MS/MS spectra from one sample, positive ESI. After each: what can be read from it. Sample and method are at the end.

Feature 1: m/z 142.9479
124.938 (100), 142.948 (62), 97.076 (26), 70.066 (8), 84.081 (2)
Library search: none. Formula: undetermined. Neutral losses: H2O to 124.938. tR 0.3 min.

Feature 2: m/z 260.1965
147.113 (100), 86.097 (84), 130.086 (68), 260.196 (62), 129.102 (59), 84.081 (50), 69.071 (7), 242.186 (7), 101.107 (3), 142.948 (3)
C12H26N3O3+; most likely C12H25N3O3 as [M+H]+. No structure assigned. tR 0.3 min.
Possible structures for C12H25N3O3 [M+H]+ (probability): isoleucyl-lysine, CCC(C)C(N)C(=O)NC(CCCCN)C(=O)O (0.20); leucyllysine, CC(C)CC(N)C(=O)NC(CCCCN)C(=O)O (0.12); other (0.68)
Peaks: 260.196 C12H26N3O3+ precursor; 242.186 C12H24N3O2+ (loss of H2O); 147.113 C6H15N2O2+ (loss of C6H11NO); 130.086 C6H12NO2+ (loss of C6H14N2O); 129.102 C6H13N2O+ (loss of C6H13NO2); 86.097 C5H12N+ (loss of C7H14N2O3); 84.081 C5H10N+ (loss of C7H16N2O3); 69.071 C5H9+ (loss of C7H17N3O3)

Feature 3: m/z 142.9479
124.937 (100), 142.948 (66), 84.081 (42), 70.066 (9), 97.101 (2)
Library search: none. Formula: undetermined. Neutral losses: H2O to 124.937. tR 0.3 min.

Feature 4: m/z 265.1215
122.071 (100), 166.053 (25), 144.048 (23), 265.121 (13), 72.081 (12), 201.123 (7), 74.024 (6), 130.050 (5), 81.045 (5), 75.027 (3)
Composition C10H21N2O4S+; not identified further. This scan alone may not settle the call. tR 0.3 min.

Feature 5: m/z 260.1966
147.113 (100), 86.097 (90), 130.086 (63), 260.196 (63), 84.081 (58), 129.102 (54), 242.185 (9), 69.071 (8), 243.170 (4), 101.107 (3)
C12H26N3O3+; most likely C12H25N3O3 as [M+H]+. No structure assigned. tR 0.4 min.
Possible structures for C12H25N3O3 [M+H]+ (probability): isoleucyl-lysine, CCC(C)C(N)C(=O)NC(CCCCN)C(=O)O (0.20); leucyllysine, CC(C)CC(N)C(=O)NC(CCCCN)C(=O)O (0.12); other (0.68)
Peaks: 260.196 C12H26N3O3+ precursor; 243.170 C12H23N2O3+ (loss of NH3); 242.185 C12H24N3O2+ (loss of H2O); 147.113 C6H15N2O2+ (loss of C6H11NO); 130.086 C6H12NO2+ (loss of C6H14N2O); 129.102 C6H13N2O+ (loss of C6H13NO2); 86.097 C5H12N+ (loss of C7H14N2O3); 84.081 C5H10N+ (loss of C7H16N2O3); 69.071 C5H9+ (loss of C7H17N3O3)

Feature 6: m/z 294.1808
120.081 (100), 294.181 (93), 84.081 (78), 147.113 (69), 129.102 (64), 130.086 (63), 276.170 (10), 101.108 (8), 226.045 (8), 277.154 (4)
Likely phenylalanyllysine, NCCCCC(NC(=O)C(N)Cc1ccccc1)C(=O)O or a close isomer (C15H23N3O3, [M+H]+). tR 0.4 min.
Possible structures for C15H23N3O3 [M+H]+ (probability): phenylalanyllysine, NCCCCC(NC(=O)C(N)Cc1ccccc1)C(=O)O (0.73); other (0.27)
Peaks: 294.181 C15H24N3O3+ precursor; 277.154 C15H21N2O3+ (loss of NH3); 276.170 C15H22N3O2+ (loss of H2O); 147.113 C6H15N2O2+ (loss of C9H9NO); 130.086 C6H12NO2+ (loss of C9H12N2O); 129.102 C6H13N2O+ (loss of C9H11NO2); 120.081 C8H10N+ (loss of C7H14N2O3); 101.108 C5H13N2+ (loss of C10H11NO3); 84.081 C5H10N+

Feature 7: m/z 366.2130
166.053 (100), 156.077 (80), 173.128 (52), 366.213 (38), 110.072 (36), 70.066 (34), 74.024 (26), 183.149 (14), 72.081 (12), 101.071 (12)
Tentatively CCC(C)C(NC(=O)C1CCCN1)C(=O)NC(Cc1cnc[nH]1)C(=O)O or a related isomer (C17H27N5O4, [M+H]+). tR 0.4 min.
Possible structures for C17H27N5O4 [M+H]+ (probability): CCC(C)C(NC(=O)C1CCCN1)C(=O)NC(Cc1cnc[nH]1)C(=O)O (0.18); CC(C)CC(NC(=O)C1CCCN1)C(=O)NC(Cc1cnc[nH]1)C(=O)O (0.08); other (0.74)
Peaks: 366.213 C17H28N5O4+ precursor; 183.149 C10H19N2O+ (loss of C7H9N3O3); 173.128 C8H17N2O2+ (loss of C9H11N3O2); 166.053 C11H6N2+•; 156.077 C6H10N3O2+; 110.072 C5H8N3+; 101.071 C4H9N2O+; 74.024 C2H4NO2+; 72.081 C4H10N+; 70.066 C4H8N+

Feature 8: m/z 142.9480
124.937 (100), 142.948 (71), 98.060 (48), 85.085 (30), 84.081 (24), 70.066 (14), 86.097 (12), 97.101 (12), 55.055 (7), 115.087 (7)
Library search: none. Formula: undetermined. Neutral losses: H2O to 124.937. tR 0.5 min.

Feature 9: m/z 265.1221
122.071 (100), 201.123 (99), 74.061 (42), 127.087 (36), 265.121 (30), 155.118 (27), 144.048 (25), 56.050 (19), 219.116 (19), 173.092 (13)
Composition C10H21N2O4S+; not identified further. tR 0.5 min.
Peaks: 265.121 C10H21N2O4S+ precursor; 219.116 C9H19N2O2S+ (loss of CH2O2); 201.123 C9H17N2O3+ (loss of CH4OS); 173.092 C7H13N2O3+ (loss of C3H8OS); 155.118 C8H15N2O+ (loss of C2H6O3S); 144.048 C6H10NOS+ (loss of C4H11NO3); 127.087 C6H11N2O+ (loss of C4H10O3S); 74.061 C3H8NO+ (loss of C7H13NO3S); 56.050 C3H6N+

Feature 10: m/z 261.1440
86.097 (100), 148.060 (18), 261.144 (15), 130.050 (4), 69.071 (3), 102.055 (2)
Likely Leu-Glu, CC(C)CC(N)C(=O)NC(CCC(=O)O)C(=O)O or a close isomer (C11H20N2O5, [M+H]+). tR 0.6 min.
Possible structures for C11H20N2O5 [M+H]+ (probability): Leu-Glu, CC(C)CC(N)C(=O)NC(CCC(=O)O)C(=O)O (0.88); other (0.12)
Peaks: 261.144 C11H21N2O5+ precursor; 148.060 C5H10NO4+ (loss of C6H11NO); 86.097 C5H12N+ (loss of C6H9NO5)

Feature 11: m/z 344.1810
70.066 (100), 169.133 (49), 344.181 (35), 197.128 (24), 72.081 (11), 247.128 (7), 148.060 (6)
Likely Pro-Val-Glu, CC(C)C(NC(=O)C1CCCN1)C(=O)NC(CCC(=O)O)C(=O)O or a close isomer (C15H25N3O6, [M+H]+). tR 0.6 min.
Possible structures for C15H25N3O6 [M+H]+ (probability): Pro-Val-Glu, CC(C)C(NC(=O)C1CCCN1)C(=O)NC(CCC(=O)O)C(=O)O (0.73); other (0.27)
Peaks: 344.181 C15H26N3O6+ precursor; 247.128 C10H19N2O5+ (loss of C5H7NO); 197.128 C10H17N2O2+ (loss of C5H9NO4); 169.133 C9H17N2O+ (loss of C6H9NO5); 148.060 C5H10NO4+ (loss of C10H16N2O2); 72.081 C4H10N+; 70.066 C4H8N+

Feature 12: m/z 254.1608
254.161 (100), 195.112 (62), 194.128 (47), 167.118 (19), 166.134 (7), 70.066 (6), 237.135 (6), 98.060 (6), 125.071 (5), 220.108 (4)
Tentatively Verpacamide A, NC(N)=NCCCC1NC(=O)C2CCCN2C1=O or a related isomer (C11H19N5O2, [M+H]+). tR 0.6 min.
Possible structures for C11H19N5O2 [M+H]+ (probability): Verpacamide A, NC(N)=NCCCC1NC(=O)C2CCCN2C1=O (0.60); other (0.40)
Peaks: 254.161 C11H20N5O2+ precursor; 237.135 C11H17N4O2+ (loss of NH3); 195.112 C10H15N2O2+ (loss of CH5N3); 194.128 C10H16N3O+ (loss of CH4N2O); 167.118 C9H15N2O+ (loss of C2H5N3O); 166.134 C9H16N3+ (loss of C2H4N2O2); 125.071 C6H9N2O+ (loss of C5H11N3O); 98.060 C5H8NO+ (loss of C6H12N4O); 70.066 C4H8N+ (loss of C7H12N4O2)

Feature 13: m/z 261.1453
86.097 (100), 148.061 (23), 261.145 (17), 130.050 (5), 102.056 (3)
Likely Leu-Glu, CC(C)CC(N)C(=O)NC(CCC(=O)O)C(=O)O or a close isomer (C11H20N2O5, [M+H]+). tR 0.6 min.
Possible structures for C11H20N2O5 [M+H]+ (probability): Leu-Glu, CC(C)CC(N)C(=O)NC(CCC(=O)O)C(=O)O (0.88); other (0.12)
Peaks: 261.145 C11H21N2O5+ precursor; 148.061 C5H10NO4+ (loss of C6H11NO); 130.050 C5H8NO3+ (loss of C6H13NO2); 86.097 C5H12N+ (loss of C6H9NO5)

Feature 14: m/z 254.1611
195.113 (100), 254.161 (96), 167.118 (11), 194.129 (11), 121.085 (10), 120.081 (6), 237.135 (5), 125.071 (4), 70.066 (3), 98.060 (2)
Tentatively Verpacamide A, NC(N)=NCCCC1NC(=O)C2CCCN2C1=O or a related isomer (C11H19N5O2, [M+H]+). Likely class: Carboxylic acids and derivatives. tR 0.7 min.
Possible structures for C11H19N5O2 [M+H]+ (probability): Verpacamide A, NC(N)=NCCCC1NC(=O)C2CCCN2C1=O (0.60); other (0.40)
Peaks: 254.161 C11H20N5O2+ precursor; 237.135 C11H17N4O2+ (loss of NH3); 195.113 C10H15N2O2+ (loss of CH5N3); 194.129 C10H16N3O+ (loss of CH4N2O); 167.118 C9H15N2O+ (loss of C2H5N3O); 125.071 C6H9N2O+ (loss of C5H11N3O); 120.081 C8H10N+ (loss of C3H10N4O2)

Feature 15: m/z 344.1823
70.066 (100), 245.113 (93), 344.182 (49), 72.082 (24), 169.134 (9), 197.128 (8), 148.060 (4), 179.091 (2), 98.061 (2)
Tentatively Val-Pro-Glu, CC(C)C(N)C(=O)N1CCCC1C(=O)NC(CCC(=O)O)C(=O)O or a related isomer (C15H25N3O6, [M+H]+). Likely class: Polypeptides. tR 0.7 min.
Possible structures for C15H25N3O6 [M+H]+ (probability): Val-Pro-Glu, CC(C)C(N)C(=O)N1CCCC1C(=O)NC(CCC(=O)O)C(=O)O (0.53); other (0.47)
Peaks: 344.182 C15H26N3O6+ precursor; 245.113 C10H17N2O5+ (loss of C5H9NO); 197.128 C10H17N2O2+ (loss of C5H9NO4); 169.134 C9H17N2O+ (loss of C6H9NO5); 72.082 C4H10N+; 70.066 C4H8N+

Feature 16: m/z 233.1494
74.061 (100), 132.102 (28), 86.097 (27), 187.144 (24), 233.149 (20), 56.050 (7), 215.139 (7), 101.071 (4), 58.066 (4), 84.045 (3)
C10H21N2O4+; most likely C10H20N2O4 as [M+H]+. No structure assigned. tR 0.8 min.
Possible structures for C10H20N2O4 [M+H]+ (probability): Threonylleucine, CC(C)CC(NC(=O)C(N)C(C)O)C(=O)O (0.30); Thr-Ile, CCC(C)C(NC(=O)C(N)C(C)O)C(=O)O (0.10); other (0.60)
Peaks: 233.149 C10H21N2O4+ precursor; 215.139 C10H19N2O3+ (loss of H2O); 187.144 C9H19N2O2+ (loss of CH2O2); 132.102 C6H14NO2+ (loss of C4H7NO2); 101.071 C4H9N2O+ (loss of C6H12O3); 86.097 C5H12N+ (loss of C5H9NO4); 74.061 C3H8NO+ (loss of C7H13NO3); 56.050 C3H6N+ (loss of C7H15NO4)

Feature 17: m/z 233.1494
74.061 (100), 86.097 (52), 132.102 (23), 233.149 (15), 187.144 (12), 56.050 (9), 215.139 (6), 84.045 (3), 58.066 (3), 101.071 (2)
C10H21N2O4+; most likely C10H20N2O4 as [M+H]+. No structure assigned. tR 0.8 min.
Possible structures for C10H20N2O4 [M+H]+ (probability): Threonylleucine, CC(C)CC(NC(=O)C(N)C(C)O)C(=O)O (0.30); Thr-Ile, CCC(C)C(NC(=O)C(N)C(C)O)C(=O)O (0.10); other (0.60)
Peaks: 233.149 C10H21N2O4+ precursor; 215.139 C10H19N2O3+ (loss of H2O); 187.144 C9H19N2O2+ (loss of CH2O2); 132.102 C6H14NO2+ (loss of C4H7NO2); 86.097 C5H12N+ (loss of C5H9NO4); 74.061 C3H8NO+ (loss of C7H13NO3); 56.050 C3H6N+ (loss of C7H15NO4)

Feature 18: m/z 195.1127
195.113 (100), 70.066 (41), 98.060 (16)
Tentatively O=C1C2CCCN2C(=O)C2CCCN12 or a related isomer (C10H14N2O2, [M+H]+). tR 0.9 min.
Possible structures for C10H14N2O2 [M+H]+ (probability): O=C1C2CCCN2C(=O)C2CCCN12 (0.65); other (0.35)
Peaks: 195.113 C10H15N2O2+ precursor; 98.060 C5H8NO+ (loss of C5H7NO); 70.066 C4H8N+ (loss of C6H7NO2)

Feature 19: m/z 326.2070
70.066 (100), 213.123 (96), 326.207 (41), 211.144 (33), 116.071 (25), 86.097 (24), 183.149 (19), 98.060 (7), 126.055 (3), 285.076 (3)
Tentatively Ile-Pro-Pro, CCC(C)C(N)C(=O)N1CCCC1C(=O)N1CCCC1C(=O)O or a related isomer (C16H27N3O4, [M+H]+). Likely class: Polypeptides. tR 0.9 min.
Possible structures for C16H27N3O4 [M+H]+ (probability): Ile-Pro-Pro, CCC(C)C(N)C(=O)N1CCCC1C(=O)N1CCCC1C(=O)O (0.57); Leu-Pro-Pro, CC(C)CC(N)C(=O)N1CCCC1C(=O)N1CCCC1C(=O)O (0.13); other (0.30)
Peaks: 326.207 C16H28N3O4+ precursor; 213.123 C10H17N2O3+ (loss of C6H11NO); 211.144 C11H19N2O2+ (loss of C5H9NO2); 183.149 C10H19N2O+ (loss of C6H9NO3); 116.071 C5H10NO2+; 98.060 C5H8NO+; 86.097 C5H12N+; 70.066 C4H8N+

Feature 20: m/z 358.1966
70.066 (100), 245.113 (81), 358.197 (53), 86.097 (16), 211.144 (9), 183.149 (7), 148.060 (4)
Tentatively Ile-Pro-Glu, CCC(C)C(N)C(=O)N1CCCC1C(=O)NC(CCC(=O)O)C(=O)O or a related isomer (C16H27N3O6, [M+H]+). tR 0.9 min.
Possible structures for C16H27N3O6 [M+H]+ (probability): Ile-Pro-Glu, CCC(C)C(N)C(=O)N1CCCC1C(=O)NC(CCC(=O)O)C(=O)O (0.13); Leu-Pro-Glu, CC(C)CC(N)C(=O)N1CCCC1C(=O)NC(CCC(=O)O)C(=O)O (0.10); other (0.77)
Peaks: 358.197 C16H28N3O6+ precursor; 245.113 C10H17N2O5+ (loss of C6H11NO); 211.144 C11H19N2O2+ (loss of C5H9NO4); 183.149 C10H19N2O+ (loss of C6H9NO5); 148.060 C5H10NO4+; 86.097 C5H12N+; 70.066 C4H8N+

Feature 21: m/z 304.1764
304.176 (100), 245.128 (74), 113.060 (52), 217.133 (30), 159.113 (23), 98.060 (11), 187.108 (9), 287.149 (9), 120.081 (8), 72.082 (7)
Tentatively N=C(N)NCCCC1NC(=O)C(Cc2ccccc2)NC1=O or a related isomer (C15H21N5O2, [M+H]+). tR 0.9 min.
Possible structures for C15H21N5O2 [M+H]+ (probability): N=C(N)NCCCC1NC(=O)C(Cc2ccccc2)NC1=O (0.61); other (0.39)
Peaks: 304.176 C15H22N5O2+ precursor; 287.149 C15H19N4O2+ (loss of NH3); 245.128 C14H17N2O2+ (loss of CH5N3); 217.133 C13H17N2O+ (loss of C2H5N3O); 159.113 C7H15N2O2+ (loss of C8H7N3); 120.081 C8H10N+ (loss of C7H12N4O2); 113.060 C6H9O2+ (loss of C9H13N5); 98.060 C5H8NO+; 72.082 C4H10N+

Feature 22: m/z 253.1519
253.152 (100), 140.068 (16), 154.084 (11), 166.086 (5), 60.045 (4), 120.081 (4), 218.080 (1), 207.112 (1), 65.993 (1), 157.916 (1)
C11H22N2NaO3+; most likely C11H22N2O3 as [M+Na]+. No structure assigned. Likely class: Carboxylic acids and derivatives. tR 0.9 min.
Possible structures for C11H22N2O3 [M+Na]+ (probability): ValylIsoleucine, CCC(C)C(NC(=O)C(N)C(C)C)C(=O)O (0.04); Valylleucine, CC(C)CC(NC(=O)C(N)C(C)C)C(=O)O (0.04); H-Ile-Val-OH, CCC(C)C(N)C(=O)NC(C(=O)O)C(C)C (0.03); Leucylvaline, CC(C)CC(N)C(=O)NC(C(=O)O)C(C)C (0.03); other (0.86)
Peaks: 253.152 C11H22N2NaO3+ precursor; 166.086 C9H12NO2+ (loss of C2H10NNaO); 154.084 C6H13NNaO2+ (loss of C5H9NO); 140.068 C5H11NNaO2+ (loss of C6H11NO); 120.081 C8H10N+ (loss of C3H12NNaO3); 60.045 C2H6NO+ (loss of C9H16NNaO2)

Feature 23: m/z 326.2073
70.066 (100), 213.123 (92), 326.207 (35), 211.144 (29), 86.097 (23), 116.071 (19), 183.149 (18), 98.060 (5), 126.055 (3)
Tentatively Ile-Pro-Pro, CCC(C)C(N)C(=O)N1CCCC1C(=O)N1CCCC1C(=O)O or a related isomer (C16H27N3O4, [M+H]+). Likely class: Polypeptides. tR 1.0 min.
Possible structures for C16H27N3O4 [M+H]+ (probability): Ile-Pro-Pro, CCC(C)C(N)C(=O)N1CCCC1C(=O)N1CCCC1C(=O)O (0.57); Leu-Pro-Pro, CC(C)CC(N)C(=O)N1CCCC1C(=O)N1CCCC1C(=O)O (0.13); other (0.30)
Peaks: 326.207 C16H28N3O4+ precursor; 213.123 C10H17N2O3+ (loss of C6H11NO); 211.144 C11H19N2O2+ (loss of C5H9NO2); 183.149 C10H19N2O+ (loss of C6H9NO3); 116.071 C5H10NO2+; 98.060 C5H8NO+; 86.097 C5H12N+; 70.066 C4H8N+

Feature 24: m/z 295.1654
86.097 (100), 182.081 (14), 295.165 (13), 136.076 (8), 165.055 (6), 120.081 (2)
Tentatively H-Leu-Tyr-OH, CC(C)CC(N)C(=O)NC(Cc1ccc(O)cc1)C(=O)O or a related isomer (C15H22N2O4, [M+H]+). tR 1.0 min.
Possible structures for C15H22N2O4 [M+H]+ (probability): H-Leu-Tyr-OH, CC(C)CC(N)C(=O)NC(Cc1ccc(O)cc1)C(=O)O (0.65); Ile-Tyr, CCC(C)C(N)C(=O)NC(Cc1ccc(O)cc1)C(=O)O (0.11); other (0.24)
Peaks: 295.165 C15H23N2O4+ precursor; 182.081 C9H12NO3+ (loss of C6H11NO); 165.055 C9H9O3+ (loss of C6H14N2O); 136.076 C8H10NO+ (loss of C7H13NO3); 86.097 C5H12N+

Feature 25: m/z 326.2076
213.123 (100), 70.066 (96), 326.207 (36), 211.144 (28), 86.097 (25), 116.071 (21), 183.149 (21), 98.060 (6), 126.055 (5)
Tentatively Ile-Pro-Pro, CCC(C)C(N)C(=O)N1CCCC1C(=O)N1CCCC1C(=O)O or a related isomer (C16H27N3O4, [M+H]+). tR 1.0 min.
Possible structures for C16H27N3O4 [M+H]+ (probability): Ile-Pro-Pro, CCC(C)C(N)C(=O)N1CCCC1C(=O)N1CCCC1C(=O)O (0.57); Leu-Pro-Pro, CC(C)CC(N)C(=O)N1CCCC1C(=O)N1CCCC1C(=O)O (0.13); other (0.30)
Peaks: 326.207 C16H28N3O4+ precursor; 213.123 C10H17N2O3+ (loss of C6H11NO); 211.144 C11H19N2O2+ (loss of C5H9NO2); 183.149 C10H19N2O+ (loss of C6H9NO3); 126.055 C6H8NO2+; 116.071 C5H10NO2+; 98.060 C5H8NO+; 86.097 C5H12N+; 70.066 C4H8N+

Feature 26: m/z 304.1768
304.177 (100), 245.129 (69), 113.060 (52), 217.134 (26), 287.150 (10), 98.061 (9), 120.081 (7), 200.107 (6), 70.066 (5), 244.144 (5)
Likely N=C(N)NCCCC1NC(=O)C(Cc2ccccc2)NC1=O or a close isomer (C15H21N5O2, [M+H]+). tR 1.0 min.
Possible structures for C15H21N5O2 [M+H]+ (probability): N=C(N)NCCCC1NC(=O)C(Cc2ccccc2)NC1=O (0.72); other (0.28)
Peaks: 304.177 C15H22N5O2+ precursor; 287.150 C15H19N4O2+ (loss of NH3); 245.129 C14H17N2O2+ (loss of CH5N3); 244.144 C14H18N3O+ (loss of CH4N2O); 217.134 C13H17N2O+ (loss of C2H5N3O); 200.107 C13H14NO+ (loss of C2H8N4O); 120.081 C8H10N+ (loss of C7H12N4O2); 113.060 C6H9O2+ (loss of C9H13N5); 98.061 C5H8NO+; 70.066 C4H8N+

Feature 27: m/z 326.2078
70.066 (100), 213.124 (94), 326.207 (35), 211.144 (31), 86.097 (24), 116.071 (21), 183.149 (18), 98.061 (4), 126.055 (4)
Tentatively Ile-Pro-Pro, CCC(C)C(N)C(=O)N1CCCC1C(=O)N1CCCC1C(=O)O or a related isomer (C16H27N3O4, [M+H]+). Likely class: Polypeptides. tR 1.0 min.
Possible structures for C16H27N3O4 [M+H]+ (probability): Ile-Pro-Pro, CCC(C)C(N)C(=O)N1CCCC1C(=O)N1CCCC1C(=O)O (0.57); Leu-Pro-Pro, CC(C)CC(N)C(=O)N1CCCC1C(=O)N1CCCC1C(=O)O (0.13); other (0.30)
Peaks: 326.207 C16H28N3O4+ precursor; 213.124 C10H17N2O3+ (loss of C6H11NO); 211.144 C11H19N2O2+ (loss of C5H9NO2); 183.149 C10H19N2O+ (loss of C6H9NO3); 116.071 C5H10NO2+; 98.061 C5H8NO+; 86.097 C5H12N+; 70.066 C4H8N+

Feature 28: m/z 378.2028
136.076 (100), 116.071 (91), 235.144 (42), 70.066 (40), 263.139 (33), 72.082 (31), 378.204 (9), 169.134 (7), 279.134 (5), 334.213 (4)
Tentatively Tyr-Val-Pro, CC(C)C(NC(=O)C(N)Cc1ccc(O)cc1)C(=O)N1CCCC1C(=O)O or a related isomer (C19H27N3O5, [M+H]+). tR 1.1 min.
Possible structures for C19H27N3O5 [M+H]+ (probability): Val-Tyr-Pro, CC(C)C(N)C(=O)NC(Cc1ccc(O)cc1)C(=O)N1CCCC1C(=O)O (0.27); Tyr-Val-Pro, CC(C)C(NC(=O)C(N)Cc1ccc(O)cc1)C(=O)N1CCCC1C(=O)O (0.20); other (0.53)
Peaks: 378.204 C19H28N3O5+ precursor; 279.134 C14H19N2O4+ (loss of C5H9NO); 263.139 C14H19N2O3+ (loss of C5H9NO2); 235.144 C13H19N2O2+ (loss of C6H9NO3); 169.134 C9H17N2O+; 136.076 C8H10NO+; 116.071 C5H10NO2+; 72.082 C4H10N+; 70.066 C4H8N+

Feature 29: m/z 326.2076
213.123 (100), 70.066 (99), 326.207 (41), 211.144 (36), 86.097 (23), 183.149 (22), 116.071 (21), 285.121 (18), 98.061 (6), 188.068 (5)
Tentatively Ile-Pro-Pro, CCC(C)C(N)C(=O)N1CCCC1C(=O)N1CCCC1C(=O)O or a related isomer (C16H27N3O4, [M+H]+). tR 1.1 min.
Possible structures for C16H27N3O4 [M+H]+ (probability): Ile-Pro-Pro, CCC(C)C(N)C(=O)N1CCCC1C(=O)N1CCCC1C(=O)O (0.57); Leu-Pro-Pro, CC(C)CC(N)C(=O)N1CCCC1C(=O)N1CCCC1C(=O)O (0.13); other (0.30)
Peaks: 326.207 C16H28N3O4+ precursor; 213.123 C10H17N2O3+ (loss of C6H11NO); 211.144 C11H19N2O2+ (loss of C5H9NO2); 183.149 C10H19N2O+ (loss of C6H9NO3); 116.071 C5H10NO2+; 98.061 C5H8NO+; 86.097 C5H12N+; 70.066 C4H8N+

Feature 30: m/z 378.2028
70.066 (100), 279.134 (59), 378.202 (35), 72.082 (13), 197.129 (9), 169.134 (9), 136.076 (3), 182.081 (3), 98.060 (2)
Tentatively Val-Pro-Tyr, CC(C)C(N)C(=O)N1CCCC1C(=O)NC(Cc1ccc(O)cc1)C(=O)O or a related isomer (C19H27N3O5, [M+H]+). tR 1.1 min.
Possible structures for C19H27N3O5 [M+H]+ (probability): Val-Pro-Tyr, CC(C)C(N)C(=O)N1CCCC1C(=O)NC(Cc1ccc(O)cc1)C(=O)O (0.68); other (0.32)
Peaks: 378.202 C19H28N3O5+ precursor; 279.134 C14H19N2O4+ (loss of C5H9NO); 197.129 C10H17N2O2+ (loss of C9H11NO3); 169.134 C9H17N2O+; 72.082 C4H10N+; 70.066 C4H8N+

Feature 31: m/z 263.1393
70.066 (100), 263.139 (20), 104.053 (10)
C14H19N2O3+; most likely C14H18N2O3 as [M+H]+. No structure assigned. tR 1.1 min.
Peaks: 263.139 C14H19N2O3+ precursor; 70.066 C4H8N+ (loss of C10H11NO3)

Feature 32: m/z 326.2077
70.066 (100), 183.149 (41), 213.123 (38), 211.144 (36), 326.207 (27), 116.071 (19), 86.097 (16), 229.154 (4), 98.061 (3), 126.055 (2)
Tentatively Ile-Pro-Pro, CCC(C)C(N)C(=O)N1CCCC1C(=O)N1CCCC1C(=O)O or a related isomer (C16H27N3O4, [M+H]+). Likely class: Polypeptides. tR 1.1 min.
Possible structures for C16H27N3O4 [M+H]+ (probability): Ile-Pro-Pro, CCC(C)C(N)C(=O)N1CCCC1C(=O)N1CCCC1C(=O)O (0.57); Leu-Pro-Pro, CC(C)CC(N)C(=O)N1CCCC1C(=O)N1CCCC1C(=O)O (0.13); other (0.30)
Peaks: 326.207 C16H28N3O4+ precursor; 229.154 C11H21N2O3+ (loss of C5H7NO); 213.123 C10H17N2O3+ (loss of C6H11NO); 211.144 C11H19N2O2+ (loss of C5H9NO2); 183.149 C10H19N2O+ (loss of C6H9NO3); 116.071 C5H10NO2+; 86.097 C5H12N+; 70.066 C4H8N+

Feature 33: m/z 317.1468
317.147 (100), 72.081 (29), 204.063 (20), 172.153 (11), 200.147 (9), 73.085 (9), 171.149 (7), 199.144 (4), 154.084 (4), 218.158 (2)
Tentatively H-Leu-Tyr-OH, CC(C)CC(N)C(=O)NC(Cc1ccc(O)cc1)C(=O)O or a related isomer (C15H22N2O4, [M+Na]+). Likely class: Carboxylic acids and derivatives. tR 1.2 min.
Possible structures for C15H22N2O4 [M+Na]+ (probability): H-Leu-Tyr-OH, CC(C)CC(N)C(=O)NC(Cc1ccc(O)cc1)C(=O)O (0.06); Ile-Tyr, CCC(C)C(N)C(=O)NC(Cc1ccc(O)cc1)C(=O)O (0.05); other (0.89)
Peaks: 317.147 C15H22N2NaO4+ precursor; 204.063 C9H11NNaO3+ (loss of C6H11NO); 199.144 C10H19N2O2+ (loss of C5H3NaO2); 171.149 C9H19N2O+ (loss of C6H3NaO3); 154.084 C6H13NNaO2+ (loss of C9H9NO2); 72.081 C4H10N+

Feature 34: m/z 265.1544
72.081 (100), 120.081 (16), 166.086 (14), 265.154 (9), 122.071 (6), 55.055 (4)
Likely Valylphenylalanine, CC(C)C(N)C(=O)NC(Cc1ccccc1)C(=O)O or a close isomer (C14H20N2O3, [M+H]+). Likely class: Carboxylic acids and derivatives. tR 1.2 min.
Possible structures for C14H20N2O3 [M+H]+ (probability): Valylphenylalanine, CC(C)C(N)C(=O)NC(Cc1ccccc1)C(=O)O (0.77); other (0.23)
Peaks: 265.154 C14H21N2O3+ precursor; 166.086 C9H12NO2+ (loss of C5H9NO); 120.081 C8H10N+ (loss of C6H11NO3); 72.081 C4H10N+ (loss of C10H11NO3); 55.055 C4H7+

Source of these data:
Instrument: Q Exactive Focus
Preparation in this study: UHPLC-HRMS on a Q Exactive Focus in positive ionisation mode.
Run details: method: UHPLC-HRMS Q Exactive Focus positive mode; run type: pooled QC
Project: PA M1 PA14 dataset workshop material
Accession: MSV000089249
